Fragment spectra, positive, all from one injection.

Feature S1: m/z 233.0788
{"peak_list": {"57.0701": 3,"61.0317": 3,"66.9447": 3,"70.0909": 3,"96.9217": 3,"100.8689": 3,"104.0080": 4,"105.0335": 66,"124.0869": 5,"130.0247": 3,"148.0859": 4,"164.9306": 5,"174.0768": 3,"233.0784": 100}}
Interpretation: Tentative composition C11H14NaO4+. It comes off at 238 s.
Chance of each structure for C11H14O4 [M+Na]+: 0.11 2-(2-Hydroxyethoxy)ethyl benzoate, O=C(OCCOCCO)c1ccccc1 | 0.89 other
Fragment ions: 57.0701 C4H9+ | 105.0335 C7H5O+ | 233.0784 precursor

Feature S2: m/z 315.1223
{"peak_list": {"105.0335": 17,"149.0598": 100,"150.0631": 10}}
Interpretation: Likely Diethylene glycol dibenzoate, O=C(OCCOCCOC(=O)c1ccccc1)c1ccccc1 (C18H18O5, [M+H]+). It comes off at 238 s.
Chance of each structure for C18H18O5 [M+H]+: 0.84 Diethylene glycol dibenzoate, O=C(OCCOCCOC(=O)c1ccccc1)c1ccccc1 | 0.16 other
Fragment ions: 105.0335 C7H5O+ benzoyl | 149.0598 C9H9O2+ (*CCOC(=O)c1ccccc1)

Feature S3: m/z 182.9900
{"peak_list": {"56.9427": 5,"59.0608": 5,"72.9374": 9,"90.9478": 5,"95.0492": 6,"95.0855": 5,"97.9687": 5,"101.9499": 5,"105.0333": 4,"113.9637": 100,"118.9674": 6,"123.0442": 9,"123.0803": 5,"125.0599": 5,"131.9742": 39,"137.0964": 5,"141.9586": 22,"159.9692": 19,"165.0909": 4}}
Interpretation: Likely inorganic or metal-containing ion. It comes off at 239 s.

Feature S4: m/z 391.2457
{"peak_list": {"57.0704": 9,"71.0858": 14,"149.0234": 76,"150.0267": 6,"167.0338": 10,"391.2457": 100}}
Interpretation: C21H36NaO5+; most likely C21H36O5 as [M+Na]+. No structure assigned. This scan alone may not settle the call. It comes off at 239 s.
Fragment ions: 57.0704 C4H9+ | 71.0858 C5H11+ | 149.0234 C8H5O3+ | 167.0338 C8H7O4+ | 391.2457 precursor

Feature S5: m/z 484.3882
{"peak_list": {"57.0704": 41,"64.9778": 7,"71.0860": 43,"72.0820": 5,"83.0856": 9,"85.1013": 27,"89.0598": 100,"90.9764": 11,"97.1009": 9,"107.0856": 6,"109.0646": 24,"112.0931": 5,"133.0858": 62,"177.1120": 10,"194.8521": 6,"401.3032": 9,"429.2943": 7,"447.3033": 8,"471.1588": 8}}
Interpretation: Tentatively CCCCCCCCCCOCCOCCOCCOCCOCCOCCOCCO or a related isomer (C24H50O8, [M+NH4]+). Class: Organooxygen compounds. It comes off at 242 s.
Chance of each structure for C24H50O8 [M+NH4]+: 0.65 CCCCCCCCCCOCCOCCOCCOCCOCCOCCOCCO | 0.03 CC(C)CCCCCCCOCCOCCOCCOCCOCCOCCOCCO | 0.32 other
Fragment ions: 57.0704 C4H9+ | 71.0860 C5H11+ | 83.0856 C6H11+ | 85.1013 C6H13+ | 89.0598 C4H9O2+ | 97.1009 C7H13+ | 107.0856 C8H11+ | 109.0646 C7H9O+ | 133.0858 C6H13O3+ | 177.1120 C8H17O4+

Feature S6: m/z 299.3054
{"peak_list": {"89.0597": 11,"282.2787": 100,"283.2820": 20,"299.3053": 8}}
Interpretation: C18H39N2O+; most likely C18H38N2O as [M+H]+. No structure assigned. It comes off at 242 s.
Chance of each structure for C18H38N2O [M+H]+: 0.27 N-(2-aminoethyl)hexadecanamide, CCCCCCCCCCCCCCCC(=O)NCCN | 0.08 CCCCCCCCCCCCCCC(=O)NCCCN (in silico) | 0.65 other
Fragment ions: 282.2787 C18H36NO+ (NH3 lost) | 299.3053 precursor

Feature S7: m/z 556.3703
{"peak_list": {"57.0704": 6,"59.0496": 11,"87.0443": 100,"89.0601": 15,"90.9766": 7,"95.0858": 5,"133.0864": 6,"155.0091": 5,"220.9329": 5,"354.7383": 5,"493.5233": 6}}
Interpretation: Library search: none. No formula scored well. By mass alone: 133.0864 C6H13O3+, 95.0858 C7H11+, 89.0601 C4H9O2+, 87.0443 C4H7O2+, 59.0496 C3H7O+, 57.0704 C4H9+. It comes off at 242 s.

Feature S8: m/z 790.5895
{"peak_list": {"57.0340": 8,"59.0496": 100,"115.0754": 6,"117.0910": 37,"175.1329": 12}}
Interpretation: Likely CC(O)COC(C)COC(C)COC(C)COC(C)COC(C)COC(C)COC(C)COC(C)COC(C)COC(C)COC(C)COC(C)CO (C39H80O14, [M+NH4]+). It comes off at 243 s.
Chance of each structure for C39H80O14 [M+NH4]+: 0.77 CC(O)COC(C)COC(C)COC(C)COC(C)COC(C)COC(C)COC(C)COC(C)COC(C)COC(C)COC(C)COC(C)CO | 0.23 other
Fragment ions: 57.0340 C3H5O+ | 59.0496 C3H7O+ | 115.0754 C6H11O2+ | 117.0910 C6H13O2+ | 175.1329 C9H19O3+

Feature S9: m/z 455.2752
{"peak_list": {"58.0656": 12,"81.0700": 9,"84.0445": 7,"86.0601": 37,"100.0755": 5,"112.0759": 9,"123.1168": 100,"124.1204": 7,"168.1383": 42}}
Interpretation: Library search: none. Formula candidates: C23H39N2O7+ 0.21. By mass alone: 123.1168 C9H15+, 86.0601 C4H8NO+, 84.0445 C4H6NO+, 81.0700 C6H9+, 58.0656 C3H8N+. It comes off at 244 s.

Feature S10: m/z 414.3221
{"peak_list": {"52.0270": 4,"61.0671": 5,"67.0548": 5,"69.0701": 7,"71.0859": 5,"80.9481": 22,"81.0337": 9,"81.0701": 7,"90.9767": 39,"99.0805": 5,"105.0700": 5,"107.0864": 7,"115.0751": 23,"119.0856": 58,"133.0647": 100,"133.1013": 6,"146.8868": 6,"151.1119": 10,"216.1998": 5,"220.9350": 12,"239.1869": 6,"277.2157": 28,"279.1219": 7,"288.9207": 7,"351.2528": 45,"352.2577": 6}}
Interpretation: Tentative composition C23H44NO5+. This scan alone may not settle the call. It comes off at 244 s.
Fragment ions: 67.0548 C5H7+ | 69.0701 C5H9+ | 71.0859 C5H11+ | 81.0337 C5H5O+ | 81.0701 C6H9+ | 99.0805 C6H11O+ | 105.0700 C8H9+ | 107.0864 C8H11+ | 115.0751 C6H11O2+ | 119.0856 C9H11+ | 133.0647 C9H9O+ | 133.1013 C10H13+ | 151.1119 C10H15O+ | 351.2528 C21H35O4+ (C2H9NO lost)

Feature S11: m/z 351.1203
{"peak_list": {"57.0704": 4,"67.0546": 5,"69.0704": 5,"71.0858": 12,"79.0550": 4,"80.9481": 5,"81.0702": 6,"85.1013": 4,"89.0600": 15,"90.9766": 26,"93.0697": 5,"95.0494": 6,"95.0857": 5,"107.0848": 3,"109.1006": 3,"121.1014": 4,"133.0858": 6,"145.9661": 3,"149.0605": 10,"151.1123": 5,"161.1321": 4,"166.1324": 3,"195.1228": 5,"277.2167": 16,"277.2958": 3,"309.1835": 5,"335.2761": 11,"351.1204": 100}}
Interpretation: Ion formula C19H20NaO5+; adduct and structure open. Class: Benzene and substituted derivatives. Another ion of the same compound would help confirm this. It comes off at 245 s.
Fragment ions: 57.0704 C4H9+ | 67.0546 C5H7+ | 69.0704 C5H9+ | 71.0858 C5H11+ | 79.0550 C6H7+ | 81.0702 C6H9+ | 85.1013 C6H13+ | 93.0697 C7H9+ | 95.0494 C6H7O+ | 95.0857 C7H11+ | 107.0848 C8H11+ | 109.1006 C8H13+ | 121.1014 C9H13+ | 149.0605 C9H9O2+ | 151.1123 C10H15O+ | 161.1321 C12H17+ | 351.1204 precursor

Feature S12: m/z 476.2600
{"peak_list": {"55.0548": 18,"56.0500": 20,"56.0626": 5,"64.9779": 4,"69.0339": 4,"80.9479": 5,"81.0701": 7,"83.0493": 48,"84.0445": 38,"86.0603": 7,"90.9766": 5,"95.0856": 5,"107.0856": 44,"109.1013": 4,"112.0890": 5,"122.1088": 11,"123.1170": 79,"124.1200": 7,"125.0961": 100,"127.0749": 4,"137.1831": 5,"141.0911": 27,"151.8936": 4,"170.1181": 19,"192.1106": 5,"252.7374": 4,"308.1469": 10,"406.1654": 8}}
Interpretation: Tentative composition C21H38N3O9+. Another ion of the same compound would help confirm this. It comes off at 246 s.
Fragment ions: 55.0548 C4H7+ | 56.0500 C3H6N+ | 69.0339 C4H5O+ | 81.0701 C6H9+ | 83.0493 C5H7O+ | 84.0445 C4H6NO+ | 86.0603 C4H8NO+ | 95.0856 C7H11+ | 107.0856 C8H11+ | 109.1013 C8H13+ | 123.1170 C9H15+ | 125.0961 C8H13O+ | 127.0749 C7H11O2+ | 141.0911 C8H13O2+ | 170.1181 C9H16NO2+

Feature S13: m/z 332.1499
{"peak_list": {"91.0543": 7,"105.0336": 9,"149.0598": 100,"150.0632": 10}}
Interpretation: [M+NH4]+ of C18H18O5; best candidate, uncertain: Diethylene glycol dibenzoate, O=C(OCCOCCOC(=O)c1ccccc1)c1ccccc1. Class: Benzene and substituted derivatives. It comes off at 246 s.
Chance of each structure for C18H18O5 [M+NH4]+: 0.70 Diethylene glycol dibenzoate, O=C(OCCOCCOC(=O)c1ccccc1)c1ccccc1 | 0.30 other
Fragment ions: 91.0543 C7H7+ | 105.0336 C7H5O+ | 149.0598 C9H9O2+

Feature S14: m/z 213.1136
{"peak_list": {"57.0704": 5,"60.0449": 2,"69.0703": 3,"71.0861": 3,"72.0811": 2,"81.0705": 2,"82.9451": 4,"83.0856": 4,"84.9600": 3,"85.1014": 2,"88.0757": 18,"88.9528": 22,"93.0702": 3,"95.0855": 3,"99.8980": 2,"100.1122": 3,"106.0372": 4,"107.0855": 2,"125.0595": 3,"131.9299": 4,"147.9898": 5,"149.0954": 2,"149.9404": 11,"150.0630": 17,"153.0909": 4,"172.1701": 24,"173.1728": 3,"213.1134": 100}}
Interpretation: Tentative composition C11H17O4+. The call may need more than this one scan. It comes off at 247 s.

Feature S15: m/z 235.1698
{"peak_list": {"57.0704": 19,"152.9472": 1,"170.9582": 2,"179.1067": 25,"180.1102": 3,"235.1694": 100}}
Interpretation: Likely 3,5-Ditert-butyl-4-hydroxybenzaldehyde, CC(C)(C)c1cc(C=O)cc(C(C)(C)C)c1O (C15H22O2, [M+H]+). It comes off at 249 s.
Chance of each structure for C15H22O2 [M+H]+: 0.87 3,5-Ditert-butyl-4-hydroxybenzaldehyde, CC(C)(C)c1cc(C=O)cc(C(C)(C)C)c1O | 0.06 3,5-Di-tert-butylsalicylaldehyde, CC(C)(C)c1cc(C=O)c(O)c(C(C)(C)C)c1 | 0.07 other
Fragment ions: 57.0704 C4H9+ (*C(C)(C)C) | 179.1067 C11H15O2+ (*c1cc(C=O)cc(C(C)(C)C)c1O) | 235.1694 precursor

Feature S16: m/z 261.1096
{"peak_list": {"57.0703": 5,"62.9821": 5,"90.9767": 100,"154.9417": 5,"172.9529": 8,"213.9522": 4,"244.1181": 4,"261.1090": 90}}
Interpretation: Likely inorganic or metal-containing ion. It comes off at 250 s.

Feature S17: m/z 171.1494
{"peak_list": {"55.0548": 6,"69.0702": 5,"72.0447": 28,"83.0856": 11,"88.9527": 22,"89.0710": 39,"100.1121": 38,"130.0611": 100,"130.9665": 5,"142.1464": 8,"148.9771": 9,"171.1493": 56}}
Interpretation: C9H19N2O+; most likely C9H18N2O as [M+H]+. No structure assigned. It comes off at 250 s.

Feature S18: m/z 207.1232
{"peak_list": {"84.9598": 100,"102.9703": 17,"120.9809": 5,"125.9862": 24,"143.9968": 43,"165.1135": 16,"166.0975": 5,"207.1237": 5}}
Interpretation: Tentative composition C10H15N4O+. Another ion of the same compound would help confirm this. Much of the strong signal is not assigned to this ion. It comes off at 250 s.

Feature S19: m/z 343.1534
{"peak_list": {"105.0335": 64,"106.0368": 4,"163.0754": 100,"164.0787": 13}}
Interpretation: [M+H]+ of C20H22O5; best candidate, uncertain: Di(propylene glycol) dibenzoate, CC(COCC(C)OC(=O)c1ccccc1)OC(=O)c1ccccc1. Class: Benzene and substituted derivatives. It comes off at 252 s.
Chance of each structure for C20H22O5 [M+H]+: 0.61 Di(propylene glycol) dibenzoate, CC(COCC(C)OC(=O)c1ccccc1)OC(=O)c1ccccc1 | 0.11 2-(2-benzoyloxypropoxy)propyl benzoate, CC(COC(=O)c1ccccc1)OCC(C)OC(=O)c1ccccc1 | 0.10 3-(3-benzoyloxypropoxy)propyl benzoate, O=C(OCCCOCCCOC(=O)c1ccccc1)c1ccccc1 | 0.09 2-(1-benzoyloxypropan-2-yloxy)propyl benzoate, CC(COC(=O)c1ccccc1)OC(C)COC(=O)c1ccccc1 | 0.09 other
Fragment ions: 105.0335 C7H5O+ | 163.0754 C10H11O2+

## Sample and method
Instrument: Q Exactive
Method: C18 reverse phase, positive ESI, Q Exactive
Run type: blank
Tags: SEED, untargeted metabolomics, fecal
